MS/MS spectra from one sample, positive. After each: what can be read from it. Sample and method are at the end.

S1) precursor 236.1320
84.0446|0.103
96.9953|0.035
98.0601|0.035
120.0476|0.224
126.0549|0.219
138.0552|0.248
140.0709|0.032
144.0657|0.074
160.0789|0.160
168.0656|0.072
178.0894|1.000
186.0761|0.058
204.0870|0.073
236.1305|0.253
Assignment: Tentative formulas, best first: C10H22NO3S+ (70% of fragment height). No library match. Retention 0.9 min.

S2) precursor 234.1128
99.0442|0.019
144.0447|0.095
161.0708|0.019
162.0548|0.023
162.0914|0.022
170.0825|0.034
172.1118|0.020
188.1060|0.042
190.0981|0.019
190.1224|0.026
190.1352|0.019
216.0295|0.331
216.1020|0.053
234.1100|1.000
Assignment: Neutral losses: H2O to 216.1020, CH2O2 to 188.1060. By mass alone: 172.1118 C12H14N+, 99.0442 C5H7O2+. Formula: undetermined. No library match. Retention 1.2 min.

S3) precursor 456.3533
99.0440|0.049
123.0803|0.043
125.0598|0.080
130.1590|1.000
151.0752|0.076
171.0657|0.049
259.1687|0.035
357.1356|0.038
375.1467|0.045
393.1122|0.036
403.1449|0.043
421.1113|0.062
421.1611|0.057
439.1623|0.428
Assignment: By mass alone: 151.0752 C9H11O2+, 130.1590 C8H20N+, 125.0598 C7H9O2+. Formula: undetermined. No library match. Retention 3.3 min.

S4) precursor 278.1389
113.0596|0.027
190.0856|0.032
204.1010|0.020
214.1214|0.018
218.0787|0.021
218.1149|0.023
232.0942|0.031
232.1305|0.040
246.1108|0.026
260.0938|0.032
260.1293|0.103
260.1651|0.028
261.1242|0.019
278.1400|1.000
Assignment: Ion formula C15H20NO4+; adduct and structure open. Retention 3.4 min.

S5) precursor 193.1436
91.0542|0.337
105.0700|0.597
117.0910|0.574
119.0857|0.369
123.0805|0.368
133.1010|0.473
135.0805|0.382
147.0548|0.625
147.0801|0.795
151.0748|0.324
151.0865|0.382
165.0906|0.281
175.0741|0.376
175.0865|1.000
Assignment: By mass alone: 117.0910 C6H13O2+. Formula: undetermined. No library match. Retention 3.4 min.

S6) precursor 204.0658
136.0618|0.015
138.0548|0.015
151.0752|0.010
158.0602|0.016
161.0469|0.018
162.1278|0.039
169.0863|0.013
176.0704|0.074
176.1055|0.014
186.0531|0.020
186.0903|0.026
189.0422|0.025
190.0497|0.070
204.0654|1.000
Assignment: Ion C11H10NO3+, likely [M+H]+ of C11H9NO3; structure open. (p = 0.84). Retention 3.7 min.
Assigned peaks: 138.0548: C7H8NO2+ loss of C4H2O; 158.0602: C10H8NO+ loss of CH2O2; 161.0469: C9H7NO2+•; 176.0704: C10H10NO2+ loss of CO; 189.0422: C10H7NO3+•; 190.0497: C10H8NO3+ loss of CH2; 204.0654: C11H10NO3+ (precursor)

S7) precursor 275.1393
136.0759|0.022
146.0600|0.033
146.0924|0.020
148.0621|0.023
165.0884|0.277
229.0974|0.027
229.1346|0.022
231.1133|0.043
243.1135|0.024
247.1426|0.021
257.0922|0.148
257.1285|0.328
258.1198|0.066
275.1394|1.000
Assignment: Ion formula C15H19N2O3+; adduct and structure open. Retention 3.8 min.

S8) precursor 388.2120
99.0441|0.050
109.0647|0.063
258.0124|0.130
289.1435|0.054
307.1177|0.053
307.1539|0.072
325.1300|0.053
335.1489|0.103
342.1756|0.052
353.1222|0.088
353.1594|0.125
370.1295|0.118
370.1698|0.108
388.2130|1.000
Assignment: By mass alone: 109.0647 C7H9O+, 99.0441 C5H7O2+. Formula: undetermined. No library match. Retention 5.1 min.

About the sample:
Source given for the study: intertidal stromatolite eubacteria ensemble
MS platform: Q Exactive
Preparation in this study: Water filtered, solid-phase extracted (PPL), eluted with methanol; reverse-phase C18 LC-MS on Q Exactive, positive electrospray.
Site: S5
Material: pool water (dissolved organic matter)
Method: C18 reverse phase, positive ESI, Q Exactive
Setting: stromatolite barrage pool
Extract: methanol (100%)
Study: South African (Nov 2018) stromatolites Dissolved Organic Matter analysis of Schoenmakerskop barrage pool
